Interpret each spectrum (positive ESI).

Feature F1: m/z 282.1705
Strong [>25%]: m/z 282.170 [precursor]
Medium [5-25%]: m/z 136.062	236.128 [C13H18NO3+ loss of C2H6O]
Weak [<5%]: m/z 84.081 [C5H10N+]	85.029 [C4H5O2+]	97.029 [C5H5O2+]	120.081 [C8H10N+]	127.039 [C6H7O3+]	139.039 [C7H7O3+]	149.096 [C10H13O+]	151.076 [C9H11O2+]	178.086 [C10H12NO2+]	187.060	191.107 [C12H15O2+ loss of C3H9NO2]	194.118 [C11H16NO2+ loss of C4H8O2]	214.063	218.118 [C13H16NO2+ loss of C2H8O2]	222.111	222.149 [C13H20NO2+ loss of C2H4O2]	224.092 [C11H14NO4+ loss of C4H10]	229.070	236.163	240.123 [C12H18NO4+ loss of C3H6]	246.112	246.132	264.124	264.160 [C15H22NO3+ loss of H2O]	265.119
Assignment: Ion C15H24NO4+, likely [M+H]+ of C15H23NO4; structure open. Confidence 0.81. Observed at 41 s.
Ranked candidates for C15H23NO4 [M+H]+: ethyl 4-[bis(2-hydroxypropyl)amino]benzoate, CCOC(=O)c1ccc(N(CC(C)O)CC(C)O)cc1 (32%); none of these (68%)

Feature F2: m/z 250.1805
Strong [>25%]: m/z 127.076 [C7H11O2+]	128.079	250.181 [precursor]
Medium [5-25%]: m/z 91.054 [C7H7+]	158.118 [C8H16NO2+ loss of C7H8]	232.117
Weak [<5%]: m/z 83.049	84.045	85.029	86.060	95.049	98.060	104.071	104.107 [C5H14NO+]	111.044	124.076	126.055 [C6H8NO2+]	138.055 [C7H8NO2+]	140.071	190.123	194.050	204.102	206.118	214.108	218.102	232.097	232.135	232.167
Assignment: Best ion formula, uncertain: C15H24NO2+. Confidence 0.51. Observed at 45 s.
Ranked candidates for C15H23NO2 [M+H]+: 6-(1-phenylpropan-2-ylamino)hexanoic acid, CC(Cc1ccccc1)NCCCCCC(=O)O (10%); none of these (90%)

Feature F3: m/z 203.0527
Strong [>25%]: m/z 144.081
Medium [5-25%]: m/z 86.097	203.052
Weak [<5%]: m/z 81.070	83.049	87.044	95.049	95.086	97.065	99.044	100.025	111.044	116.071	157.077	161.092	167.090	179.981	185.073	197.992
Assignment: Best ion formula, uncertain: C6H12NaO6+. A better scan would help confirm this. Much of the strong signal is not assigned to this ion. Observed at 47 s.

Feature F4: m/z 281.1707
Strong [>25%]: m/z 126.055 [C6H8NO2+]	138.055 [C7H8NO2+]	168.066 [C8H10NO3+]	200.092 [C9H14NO4+ loss of C2H11NO2]	204.087 [C8H14NO5+ loss of C3H11NO]	218.102 [C9H16NO5+ loss of C2H9NO]
Medium [5-25%]: m/z 84.045 [C4H6NO+]	98.060 [C5H8NO+]	140.071 [C7H10NO2+]	141.055 [C7H9O3+]	144.065 [C6H10NO3+]	158.081	182.081 [C9H12NO3+ loss of C2H13NO3]	186.076 [C8H12NO4+ loss of C3H13NO2]	236.113 [C9H18NO6+ loss of C2H7N]	263.102	263.136
Weak [<5%]: m/z 97.029	99.044	109.029	111.044 [C6H7O2+]	127.040	166.086	175.112	217.122	235.109	245.129	263.067
Assignment: Ion C11H25N2O6+, likely [M+NH4]+ of C11H21NO6; structure open. Confidence 0.89. Observed at 52 s.
Ranked candidates for C11H21NO6 [M+NH4]+: CC(=O)NC1C(OC(C)C)OC(CO)C(O)C1O (41%); CCCOC1OC(CO)C(O)C(O)C1NC(C)=O (26%); none of these (33%)

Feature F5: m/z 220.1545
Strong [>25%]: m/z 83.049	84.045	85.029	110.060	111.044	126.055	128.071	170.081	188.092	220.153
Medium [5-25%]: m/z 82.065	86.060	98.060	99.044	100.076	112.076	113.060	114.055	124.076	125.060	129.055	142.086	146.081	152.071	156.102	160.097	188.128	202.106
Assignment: Ion C10H22NO4+, likely [M+H]+ of C10H21NO4; structure open. Observed at 59 s.

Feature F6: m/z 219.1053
Strong [>25%]: m/z 93.070 [C7H9+]	101.060 [C5H9O2+]	111.044 [C6H7O2+]	111.081 [C7H11O+]	129.055 [C6H9O3+ loss of C4H10S]	139.076 [C8H11O2+ loss of C2H8OS]	219.105 [precursor]
Medium [5-25%]: m/z 81.070 [C6H9+]	83.049 [C5H7O+]	85.029 [C4H5O2+]	86.032	95.049 [C6H7O+]	95.086 [C7H11+]	97.065 [C6H9O+]	99.044 [C5H7O2+]	125.060 [C7H9O2+ loss of C3H10OS]	127.059 [C7H11S+ loss of C3H8O3]	139.059	147.065	157.086 [C8H13O3+ loss of C2H6S]	160.077
Weak [<5%]: m/z 84.045	87.044 [C4H7O2+]	91.054 [C7H7+]	97.029 [C5H5O2+]	121.065 [C8H9O+ loss of C2H10O2S]	126.055	141.055 [C7H9O3+ loss of C3H10S]
Assignment: Best ion formula, uncertain: C10H19O3S+. The call may need more than this one scan. Confidence 0.70. Observed at 63 s.

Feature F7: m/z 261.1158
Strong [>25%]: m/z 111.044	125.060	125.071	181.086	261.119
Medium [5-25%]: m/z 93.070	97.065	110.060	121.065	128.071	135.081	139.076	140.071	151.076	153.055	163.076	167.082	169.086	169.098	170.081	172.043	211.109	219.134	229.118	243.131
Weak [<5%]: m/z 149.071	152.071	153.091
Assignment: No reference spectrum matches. No confident formula. Fragments with one fitting formula: 139.076 C8H11O2+, 125.060 C7H9O2+, 111.044 C6H7O2+, 97.065 C6H9O+, 93.070 C7H9+. Observed at 72 s.

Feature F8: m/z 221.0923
Strong [>25%]: m/z 158.060 [C10H8NO+ loss of CH5NO2]	175.087 [C10H11N2O+ loss of CH2O2]	221.093 [precursor]
Medium [5-25%]: m/z 130.065 [C9H8N+ loss of C2H5NO3]	132.044 [C8H6NO+ loss of C3H7NO2]	157.076 [C10H9N2+ loss of CH2O2 + H2O]	177.102 [C10H13N2O+ loss of CO2]	203.082 [C11H11N2O2+ loss of H2O]	203.119
Weak [<5%]: m/z 111.044	193.098	204.065
Assignment: [M+H]+ of C11H12N2O3; best candidate, uncertain: Oxindolylalanine, NC(CC1C(=O)Nc2ccccc21)C(=O)O. Confidence 0.63. Observed at 108 s.
Ranked candidates for C11H12N2O3 [M+H]+: Oxindolylalanine, NC(CC1C(=O)Nc2ccccc21)C(=O)O (63%); O=C(O)C1CC2c3ccccc3NOC2N1 (4%); 2-(3-amino-2-oxo-3,4-dihydro-1H-quinolin-4-yl)acetic acid, NC1C(=O)Nc2ccccc2C1CC(=O)O (4%); O=C(O)C1CC2(O)c3ccccc3NC2N1 (3%); none of these (26%)

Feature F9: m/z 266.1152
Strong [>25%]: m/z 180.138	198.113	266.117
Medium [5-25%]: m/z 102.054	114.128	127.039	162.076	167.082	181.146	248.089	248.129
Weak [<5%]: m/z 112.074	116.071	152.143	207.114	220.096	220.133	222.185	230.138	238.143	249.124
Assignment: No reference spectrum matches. No confident formula. Fragments with one fitting formula: 167.082 C8H11N2O2+, 162.076 C6H12NO4+, 127.039 C6H7O3+, 114.128 C7H16N+. Observed at 135 s.

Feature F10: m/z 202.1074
Strong [>25%]: m/z 83.049 [C5H7O+]	84.045 [C4H6NO+]	95.061	98.060 [C5H8NO+]	110.060 [C6H8NO+ loss of C3H8O3]	111.044 [C6H7O2+ loss of C3H9NO2]	111.055	124.076 [C7H10NO+ loss of C2H6O3]	125.060 [C7H9O2+ loss of C2H7NO2]	126.055 [C6H8NO2+ loss of C3H8O2]	128.071 [C6H10NO2+ loss of C3H6O2]	140.071 [C7H10NO2+ loss of C2H6O2]	142.086 [C7H12NO2+ loss of C2H4O2]	152.071 [C8H10NO2+ loss of CH6O2]	170.081 [C8H12NO3+ loss of CH4O]	184.097 [C9H14NO3+ loss of H2O]	202.106 [precursor]
Medium [5-25%]: m/z 82.065 [C5H8N+]	86.060 [C4H8NO+]	97.065	99.044 [C5H7O2+]	100.076 [C5H10NO+]	139.075 [C8H11O2+ loss of CH5NO2]	156.102 [C8H14NO2+ loss of CH2O2]	166.123	167.070 [C9H11O3+ loss of H2O + NH3]	184.133	185.082 [C9H13O4+ loss of NH3]
Assignment: Ion formula C9H16NO4+; adduct and structure open. Confidence 1.00. Observed at 136 s.

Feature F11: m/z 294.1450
Strong [>25%]: m/z 83.061 [C4H7N2+]	84.045 [C4H6NO+]	120.081 [C8H10N+]	166.086 [C9H12NO2+]	231.113 [C13H15N2O2+ loss of CH5NO2]	276.135 [C14H18N3O3+ loss of H2O]	277.119 [C14H17N2O4+ loss of NH3]
Medium [5-25%]: m/z 101.071 [C4H9N2O+]	113.060 [C6H9O2+]	129.066 [C5H9N2O2+]	161.046	186.091 [C12H12NO+]	230.128 [C13H16N3O+ loss of CH2O2 + H2O]	232.096	248.091	248.125	249.124 [C13H17N2O3+ loss of CH3NO]	259.111	262.104	276.087	276.162
Weak [<5%]: m/z 95.049 [C6H7O+]	111.044 [C6H7O2+]	137.060	230.082	234.149	248.167	258.113
Assignment: Tentatively Gln-Phe, NC(=O)CCC(N)C(=O)NC(Cc1ccccc1)C(=O)O or a related isomer (C14H19N3O4, [M+H]+). Confidence 0.67. Observed at 141 s.
Ranked candidates for C14H19N3O4 [M+H]+: Gln-Phe, NC(=O)CCC(N)C(=O)NC(Cc1ccccc1)C(=O)O (67%); none of these (33%)

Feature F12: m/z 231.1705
Strong [>25%]: m/z 79.055 [C6H7+]	83.049 [C5H7O+]	86.097 [C5H12N+]	93.070 [C7H9+]	97.065 [C6H9O+]	107.086 [C8H11+]	109.065 [C7H9O+]	111.044 [C6H7O2+]	111.080 [C7H11O+]	114.091 [C6H12NO+]	115.087 [C5H11N2O+]	121.065 [C8H9O+]	123.080 [C8H11O+]	125.060 [C7H9O2+]	132.102 [C6H14NO2+ loss of C5H9NO]	149.060	153.055	153.091 [C9H13O2+ loss of C2H10N2O]	155.070	167.070	185.165 [C10H21N2O+ loss of CH2O2]	189.124 [C8H17N2O3+ loss of C3H6]	195.065	195.101	202.123	213.064	213.101	231.172 [precursor]
Assignment: Best ion formula, uncertain: C11H23N2O3+. The call may need more than this one scan. Confidence 0.83. Observed at 157 s.

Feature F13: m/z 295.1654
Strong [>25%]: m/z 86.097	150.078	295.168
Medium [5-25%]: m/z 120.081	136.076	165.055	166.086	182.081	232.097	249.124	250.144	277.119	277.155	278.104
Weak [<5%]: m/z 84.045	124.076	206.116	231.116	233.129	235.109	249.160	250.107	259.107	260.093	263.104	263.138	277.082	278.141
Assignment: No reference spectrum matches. No confident formula. Fragments with one fitting formula: 150.078 C6H8N5+, 136.076 C8H10NO+, 120.081 C8H10N+, 86.097 C5H12N+. Possible markers: 136.076 (tyrosine immonium), 86.097 (leucine or isoleucine immonium). Observed at 161 s.

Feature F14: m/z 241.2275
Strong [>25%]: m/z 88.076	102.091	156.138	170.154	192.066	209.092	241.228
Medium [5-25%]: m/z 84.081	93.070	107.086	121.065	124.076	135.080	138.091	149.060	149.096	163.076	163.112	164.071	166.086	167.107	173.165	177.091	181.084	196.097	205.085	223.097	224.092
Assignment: Best ion formula, uncertain: C14H29N2O+. The call may need more than this one scan. Observed at 180 s.

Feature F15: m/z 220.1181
Strong [>25%]: m/z 153.055 [C8H9O3+ loss of CH9NO2]	160.112
Medium [5-25%]: m/z 79.054 [C6H7+]	107.049 [C7H7O+]	111.044 [C6H7O2+]	117.070	125.060 [C7H9O2+ loss of C2H9NO3]	129.055 [C6H9O3+ loss of C3H9NO2]	135.044 [C8H7O2+ loss of CH11NO3]	143.070 [C7H11O3+ loss of C2H7NO2]	171.065 [C8H11O4+ loss of CH7NO]	185.081 [C9H13O4+ loss of H2O + NH3]	188.107	202.123
Weak [<5%]: m/z 83.049	97.065	139.075	143.086	147.065	161.081 [C7H13O4+ loss of C2H5NO]	189.076	203.092 [C9H15O5+ loss of NH3]
Assignment: Ion C9H18NO5+, likely [M+NH4]+ of C9H14O5; structure open. Confidence 0.94. Observed at 202 s.

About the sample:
Source given for the study: Ocean Environmental Samples
Acquired on: Q Exactive
Method: Q Exactive
Setting: ocean, CCE P2107 cruise
Project: 220420 CCEP2107JA EnvMetabOrbi
